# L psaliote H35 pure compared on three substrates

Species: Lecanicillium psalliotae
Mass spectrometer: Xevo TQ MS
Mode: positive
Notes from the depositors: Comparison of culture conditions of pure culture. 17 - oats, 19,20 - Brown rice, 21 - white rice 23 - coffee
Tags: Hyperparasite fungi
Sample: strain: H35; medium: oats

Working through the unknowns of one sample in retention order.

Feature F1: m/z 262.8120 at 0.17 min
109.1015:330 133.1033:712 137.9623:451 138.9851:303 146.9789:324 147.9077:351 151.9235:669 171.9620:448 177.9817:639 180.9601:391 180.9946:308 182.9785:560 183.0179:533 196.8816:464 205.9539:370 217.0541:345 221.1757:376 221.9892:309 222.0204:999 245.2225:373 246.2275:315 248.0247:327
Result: Reads as inorganic or metal-containing ion. This scan alone may not settle the call.

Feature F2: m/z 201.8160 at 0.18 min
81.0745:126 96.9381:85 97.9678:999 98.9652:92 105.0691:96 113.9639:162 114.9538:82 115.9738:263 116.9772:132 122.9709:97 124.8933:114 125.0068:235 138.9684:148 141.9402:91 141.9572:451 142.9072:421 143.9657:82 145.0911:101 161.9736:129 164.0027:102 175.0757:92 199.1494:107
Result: Reads as inorganic or metal-containing ion.

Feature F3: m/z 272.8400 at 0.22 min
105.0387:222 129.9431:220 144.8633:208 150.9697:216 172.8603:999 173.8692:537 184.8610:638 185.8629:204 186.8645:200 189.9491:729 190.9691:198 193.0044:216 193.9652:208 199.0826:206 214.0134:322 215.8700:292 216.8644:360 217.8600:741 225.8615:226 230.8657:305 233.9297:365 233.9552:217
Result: Ion formula probably C4H3Br2O4+. Some main peaks are unassigned, so the spectrum may be mixed.

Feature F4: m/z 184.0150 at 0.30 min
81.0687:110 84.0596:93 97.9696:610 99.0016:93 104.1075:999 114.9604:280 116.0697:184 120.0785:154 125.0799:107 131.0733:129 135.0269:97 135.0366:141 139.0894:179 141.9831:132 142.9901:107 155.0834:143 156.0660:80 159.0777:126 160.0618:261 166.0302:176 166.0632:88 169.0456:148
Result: Reads as inorganic or metal-containing ion. This scan alone may not settle the call.

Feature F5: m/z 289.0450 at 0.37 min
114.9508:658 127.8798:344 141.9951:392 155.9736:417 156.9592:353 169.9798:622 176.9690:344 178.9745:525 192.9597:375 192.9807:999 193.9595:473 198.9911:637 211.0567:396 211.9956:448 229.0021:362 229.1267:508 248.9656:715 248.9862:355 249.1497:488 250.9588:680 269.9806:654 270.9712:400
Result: Reads as inorganic or metal-containing ion.

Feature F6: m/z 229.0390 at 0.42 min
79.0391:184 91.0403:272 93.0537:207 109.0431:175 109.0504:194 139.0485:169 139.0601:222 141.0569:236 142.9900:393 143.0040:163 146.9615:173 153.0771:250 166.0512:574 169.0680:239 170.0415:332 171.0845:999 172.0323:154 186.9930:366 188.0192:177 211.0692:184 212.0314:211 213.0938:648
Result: Neutral losses: C3H6 to 186.9930. Small ions: 79.0391 C2H7O3+. No confident formula. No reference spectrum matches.

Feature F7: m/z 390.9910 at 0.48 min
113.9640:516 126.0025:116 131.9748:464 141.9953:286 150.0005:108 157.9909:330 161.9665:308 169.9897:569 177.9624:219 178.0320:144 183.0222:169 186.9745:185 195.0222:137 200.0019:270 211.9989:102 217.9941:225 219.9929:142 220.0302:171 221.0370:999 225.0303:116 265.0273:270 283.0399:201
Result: Probably not a sample metabolite as such: iron adduct ion, FeC11H15N2O8S+.

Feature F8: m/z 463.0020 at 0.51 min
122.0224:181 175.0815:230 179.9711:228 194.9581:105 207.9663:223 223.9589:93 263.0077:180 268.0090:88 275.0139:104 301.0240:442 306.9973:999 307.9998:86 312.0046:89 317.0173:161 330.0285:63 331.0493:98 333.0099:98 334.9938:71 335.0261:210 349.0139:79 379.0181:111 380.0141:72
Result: Tentative formulas, best first: C17H11N4O8S2+ (score 0.10, explains 94%). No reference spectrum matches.

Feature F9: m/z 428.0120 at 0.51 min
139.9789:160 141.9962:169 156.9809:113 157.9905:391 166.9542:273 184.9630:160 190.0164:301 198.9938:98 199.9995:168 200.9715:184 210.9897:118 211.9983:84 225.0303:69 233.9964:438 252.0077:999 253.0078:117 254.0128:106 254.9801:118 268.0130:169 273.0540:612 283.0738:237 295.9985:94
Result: Probably not a sample metabolite as such: iron adduct ion, FeC15H18NO8S+.

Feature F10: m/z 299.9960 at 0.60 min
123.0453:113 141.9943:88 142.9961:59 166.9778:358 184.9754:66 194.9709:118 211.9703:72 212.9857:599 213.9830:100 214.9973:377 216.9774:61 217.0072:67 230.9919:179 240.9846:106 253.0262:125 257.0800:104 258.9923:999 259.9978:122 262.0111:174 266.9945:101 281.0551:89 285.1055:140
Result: No confident formula. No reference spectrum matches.

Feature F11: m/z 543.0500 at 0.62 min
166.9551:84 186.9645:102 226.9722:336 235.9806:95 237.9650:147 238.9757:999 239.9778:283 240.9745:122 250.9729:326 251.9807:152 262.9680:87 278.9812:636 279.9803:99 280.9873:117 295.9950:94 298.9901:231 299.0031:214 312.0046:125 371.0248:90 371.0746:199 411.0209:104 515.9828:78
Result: Reads as inorganic or metal-containing ion.

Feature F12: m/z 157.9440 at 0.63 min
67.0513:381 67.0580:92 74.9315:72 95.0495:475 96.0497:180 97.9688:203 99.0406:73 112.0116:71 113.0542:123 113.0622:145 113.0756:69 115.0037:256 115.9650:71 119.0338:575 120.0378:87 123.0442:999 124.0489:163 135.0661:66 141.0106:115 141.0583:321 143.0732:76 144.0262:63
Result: No confident formula. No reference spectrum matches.

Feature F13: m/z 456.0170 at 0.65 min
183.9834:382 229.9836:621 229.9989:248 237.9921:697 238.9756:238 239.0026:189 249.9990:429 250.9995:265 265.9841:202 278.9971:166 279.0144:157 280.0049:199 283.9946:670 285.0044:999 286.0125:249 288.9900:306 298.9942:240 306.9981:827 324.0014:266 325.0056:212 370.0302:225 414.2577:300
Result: Tentative formulas, best first: C16H14N3O9S2+ (score 0.45, explains 95%). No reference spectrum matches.

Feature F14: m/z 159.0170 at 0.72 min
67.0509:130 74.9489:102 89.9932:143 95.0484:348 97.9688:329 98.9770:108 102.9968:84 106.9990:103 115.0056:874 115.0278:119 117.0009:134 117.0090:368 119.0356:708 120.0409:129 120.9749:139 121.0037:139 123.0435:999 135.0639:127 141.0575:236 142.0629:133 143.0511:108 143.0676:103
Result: Neutral losses: CO2 to 115.0278. No confident formula. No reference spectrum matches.

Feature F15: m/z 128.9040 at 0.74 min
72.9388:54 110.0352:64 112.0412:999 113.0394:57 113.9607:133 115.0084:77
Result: No confident formula. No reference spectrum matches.
